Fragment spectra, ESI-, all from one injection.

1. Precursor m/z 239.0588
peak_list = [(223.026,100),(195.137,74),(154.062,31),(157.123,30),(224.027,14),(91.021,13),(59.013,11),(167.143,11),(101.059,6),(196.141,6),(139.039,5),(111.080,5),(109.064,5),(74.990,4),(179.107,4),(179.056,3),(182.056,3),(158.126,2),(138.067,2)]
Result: Fragments with one fitting formula: 59.013 C2H3O2-. Formula: undetermined. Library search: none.

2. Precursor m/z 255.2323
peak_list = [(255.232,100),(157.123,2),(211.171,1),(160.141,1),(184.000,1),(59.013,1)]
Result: Best ion formula, uncertain: C16H31O2-. This scan alone may not settle the call.

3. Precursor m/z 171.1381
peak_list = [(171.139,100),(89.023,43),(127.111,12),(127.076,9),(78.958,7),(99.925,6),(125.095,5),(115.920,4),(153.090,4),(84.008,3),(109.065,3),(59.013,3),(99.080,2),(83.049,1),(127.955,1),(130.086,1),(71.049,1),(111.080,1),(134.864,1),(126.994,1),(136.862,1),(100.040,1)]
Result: Losses from the precursor: C2H6O to 125.095. Fragments with one fitting formula: 127.076 C7H11O2-, 59.013 C2H3O2-. Formula: undetermined. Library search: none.

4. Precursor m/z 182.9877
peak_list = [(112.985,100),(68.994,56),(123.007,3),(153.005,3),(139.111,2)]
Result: Ion formula C3HF6O2-; adduct and structure open. This scan alone may not settle the call.
Peak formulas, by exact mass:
  68.994 = CF3-
  112.985 = C2F3O2- (CHF3 lost)

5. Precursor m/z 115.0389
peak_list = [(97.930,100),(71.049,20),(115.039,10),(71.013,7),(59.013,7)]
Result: C5H7O3-; most likely C5H8O3 as [M-H]-. No structure assigned.

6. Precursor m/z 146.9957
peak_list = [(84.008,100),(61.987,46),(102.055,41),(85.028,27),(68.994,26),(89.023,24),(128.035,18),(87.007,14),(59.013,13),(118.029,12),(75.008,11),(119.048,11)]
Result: Fragments with one fitting formula: 84.008 C3H2NO2-, 59.013 C2H3O2-. Formula: undetermined. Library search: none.

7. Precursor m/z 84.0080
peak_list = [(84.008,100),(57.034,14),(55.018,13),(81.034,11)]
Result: Best ion formula, uncertain: C3H2NO2-.

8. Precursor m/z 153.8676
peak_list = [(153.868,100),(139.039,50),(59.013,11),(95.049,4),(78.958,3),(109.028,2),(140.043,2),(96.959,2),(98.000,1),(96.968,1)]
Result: Formula: undetermined. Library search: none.

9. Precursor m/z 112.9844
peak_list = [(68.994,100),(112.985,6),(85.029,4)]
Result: Likely Trifluoroacetic acid, O=C(O)C(F)(F)F (C2HF3O2, [M-H]-). Likely class: Carboxylic acids and derivatives.
Peak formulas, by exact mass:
  68.994 = CF3- (CO2 lost)
  112.985 = C2F3O2- precursor
Chance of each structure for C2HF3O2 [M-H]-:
  Trifluoroacetic acid, O=C(O)C(F)(F)F 82%
  not listed 18%

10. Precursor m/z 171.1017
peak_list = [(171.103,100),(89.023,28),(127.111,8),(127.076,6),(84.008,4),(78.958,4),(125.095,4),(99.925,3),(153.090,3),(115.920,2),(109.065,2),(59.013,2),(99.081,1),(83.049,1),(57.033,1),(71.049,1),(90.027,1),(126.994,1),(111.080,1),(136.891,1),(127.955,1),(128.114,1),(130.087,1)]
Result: Losses from the precursor: CO2 to 127.111, CH2O2 to 125.095. Ranked ion formulas (unconfirmed): C9H15O3- 0.90. If C9H15O3-: assigned ions: 153.090 C9H13O2-, 127.111 C8H15O-, 127.076 C7H11O2-, 125.095 C8H13O-, 109.065 C7H9O-, 99.081 C6H11O-, 89.023 C3H5O3-, 59.013 C2H3O2-. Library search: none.

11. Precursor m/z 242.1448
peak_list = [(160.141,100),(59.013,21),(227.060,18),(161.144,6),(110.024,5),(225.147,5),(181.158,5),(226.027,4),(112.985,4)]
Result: Formula: undetermined. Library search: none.

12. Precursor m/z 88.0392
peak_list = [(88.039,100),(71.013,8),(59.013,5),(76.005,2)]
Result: C3H6NO2-; most likely C3H7NO2 as [M-H]-. No structure assigned.
Peak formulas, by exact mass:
  59.013 = C2H3O2- (CH3N lost)
  71.013 = C3H3O2- (NH3 lost)
  88.039 = C3H6NO2- precursor

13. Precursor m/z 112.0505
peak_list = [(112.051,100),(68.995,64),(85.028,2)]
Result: Best ion formula, uncertain: C4H6N3O-.

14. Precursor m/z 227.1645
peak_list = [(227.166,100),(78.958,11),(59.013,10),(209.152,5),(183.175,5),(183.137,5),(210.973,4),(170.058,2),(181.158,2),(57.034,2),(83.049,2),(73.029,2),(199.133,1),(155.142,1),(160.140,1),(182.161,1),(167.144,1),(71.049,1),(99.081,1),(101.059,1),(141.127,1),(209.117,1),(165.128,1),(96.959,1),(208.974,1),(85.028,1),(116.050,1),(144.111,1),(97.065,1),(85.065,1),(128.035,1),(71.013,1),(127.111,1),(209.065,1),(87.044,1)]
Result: Losses from the precursor: H2O to 209.152, C2H4 to 199.133, CO2 to 183.175, CH2O2 to 181.158. Fragments with one fitting formula: 167.144 C11H19O-, 165.128 C11H17O-, 85.028 C4H5O2-, 73.029 C3H5O2-, 59.013 C2H3O2-, 57.034 C3H5O-. Formula: undetermined. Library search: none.

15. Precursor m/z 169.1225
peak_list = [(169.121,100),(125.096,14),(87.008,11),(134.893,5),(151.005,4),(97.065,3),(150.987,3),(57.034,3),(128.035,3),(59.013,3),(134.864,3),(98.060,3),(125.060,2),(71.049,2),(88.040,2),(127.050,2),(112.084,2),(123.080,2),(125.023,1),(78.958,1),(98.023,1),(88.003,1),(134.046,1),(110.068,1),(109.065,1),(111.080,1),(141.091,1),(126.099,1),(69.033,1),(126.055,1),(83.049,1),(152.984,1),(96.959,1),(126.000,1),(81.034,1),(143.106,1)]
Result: C10H17O2-; most likely C10H18O2 as [M-H]-. No structure assigned.

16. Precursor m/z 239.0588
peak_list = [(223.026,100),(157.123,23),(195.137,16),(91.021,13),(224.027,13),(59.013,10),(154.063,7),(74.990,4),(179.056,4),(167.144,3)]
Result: Fragments with one fitting formula: 59.013 C2H3O2-. Ranked ion formulas (unconfirmed): C8H15O6S- 0.32; C9H11N4O2S- 0.09. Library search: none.

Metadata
Study organism: Rattus norvegicus
Mass spectrometer: Thermo Q Exactive HF-X Orbitrap
Preparation in this study: Cells washed with PBS, quenched in methanol, extracted with methanol:water 4:1 by freeze-thaw, reconstituted in methanol:water 7:3. HSS T3 reversed-phase UPLC, Q Exactive HF-X, positive and negative ESI, full scan m/z 75-1000 with data-dependent MS2.
Method: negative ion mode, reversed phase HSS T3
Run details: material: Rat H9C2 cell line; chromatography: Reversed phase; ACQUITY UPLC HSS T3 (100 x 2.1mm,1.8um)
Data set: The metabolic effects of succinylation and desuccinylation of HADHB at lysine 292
